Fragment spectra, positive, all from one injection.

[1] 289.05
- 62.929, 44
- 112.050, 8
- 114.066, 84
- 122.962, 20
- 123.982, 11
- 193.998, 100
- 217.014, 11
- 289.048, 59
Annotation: Unknown. Elutes at 552 s.

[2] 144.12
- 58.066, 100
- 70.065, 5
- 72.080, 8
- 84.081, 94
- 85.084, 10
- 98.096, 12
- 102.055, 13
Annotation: No annotation. Elutes at 552 s.

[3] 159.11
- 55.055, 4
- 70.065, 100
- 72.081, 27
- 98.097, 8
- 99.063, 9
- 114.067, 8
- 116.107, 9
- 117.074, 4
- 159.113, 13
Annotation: Low-mass fragments fit 114.067 C4H8N3O+, 98.097 C6H12N+. Elutes at 552 s.

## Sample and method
Source: Homo sapiens
Instrument: Q Exactive
Sample: material: urine; method: pHILIC, Q Exactive, positive mode MS/MS; extract: chloroform/methanol/water (1:3:1); clinical group: resistant hypertension patients; smoking: NonSmoker
Dataset: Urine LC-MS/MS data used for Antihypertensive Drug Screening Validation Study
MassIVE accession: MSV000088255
